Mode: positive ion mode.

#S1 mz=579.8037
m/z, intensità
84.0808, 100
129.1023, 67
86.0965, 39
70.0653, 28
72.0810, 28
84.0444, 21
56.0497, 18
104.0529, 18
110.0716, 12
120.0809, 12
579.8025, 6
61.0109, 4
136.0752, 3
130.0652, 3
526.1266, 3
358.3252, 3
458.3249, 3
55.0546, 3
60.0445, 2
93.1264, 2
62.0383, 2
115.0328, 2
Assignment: Small ions: 129.1023 C6H13N2O+, 120.0809 C8H10N+, 110.0716 C5H8N3+, 86.0965 C5H12N+, 84.0808 C5H10N+, 84.0444 C4H6NO+, 72.0810 C4H10N+, 70.0653 C4H8N+, 56.0497 C3H6N+. Commonly read as 86.0965 (leucine or isoleucine immonium), 84.0808 (lysine or pipecolate immonium), 84.0444 (glutamate or glutamine fragment), though other structures fit. Eluted at 141 s.

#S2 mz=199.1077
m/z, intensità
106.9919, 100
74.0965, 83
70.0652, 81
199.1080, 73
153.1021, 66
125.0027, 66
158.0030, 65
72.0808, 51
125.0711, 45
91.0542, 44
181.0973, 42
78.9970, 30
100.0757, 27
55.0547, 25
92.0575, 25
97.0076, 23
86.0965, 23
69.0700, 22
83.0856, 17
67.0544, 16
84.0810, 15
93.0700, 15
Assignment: Ion formula C9H15N2O3+; adduct and structure open. Confidence 0.99. Eluted at 138 s.
Peaks:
55.0547 = C4H7+
67.0544 = C5H7+
69.0700 = C5H9+
70.0652 = C4H8N+
72.0808 = C4H10N+
74.0965 = C4H12N+
83.0856 = C6H11+
84.0810 = C5H10N+
86.0965 = C5H12N+
91.0542 = C7H7+
93.0700 = C7H9+
100.0757 = C5H10NO+ loss of C4H5NO2
125.0711 = C6H9N2O+ loss of C3H6O2
153.1021 = C8H13N2O+ loss of CH2O2
181.0973 = C9H13N2O2+ loss of H2O
199.1080 = C9H15N2O3+ (precursor)
Ranked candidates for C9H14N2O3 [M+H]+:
O=C1NC(CCO)C(=O)N2CCCC12 0.13
CN1C(=O)C2CCCN2C(=O)C1(C)O 0.09
other 0.78

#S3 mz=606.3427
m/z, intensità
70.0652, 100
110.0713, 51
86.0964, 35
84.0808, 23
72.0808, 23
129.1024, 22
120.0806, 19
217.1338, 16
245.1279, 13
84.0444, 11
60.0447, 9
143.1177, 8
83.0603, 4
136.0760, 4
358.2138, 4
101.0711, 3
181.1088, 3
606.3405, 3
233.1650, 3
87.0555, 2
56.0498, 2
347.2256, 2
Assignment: Small ions: 143.1177 C7H15N2O+, 129.1024 C6H13N2O+, 120.0806 C8H10N+, 110.0713 C5H8N3+, 86.0964 C5H12N+, 84.0808 C5H10N+, 84.0444 C4H6NO+, 72.0808 C4H10N+, 70.0652 C4H8N+, 60.0447 C2H6NO+. Commonly read as 120.0806 (phenylalanine immonium), 110.0713 (histidine immonium), 86.0964 (leucine or isoleucine immonium), though other structures fit. Eluted at 137 s.

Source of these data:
Instrument: Q Exactive
Run type: blank
Method: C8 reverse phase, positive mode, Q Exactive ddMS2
Title: Mice GIMap Small-Intestine Positive
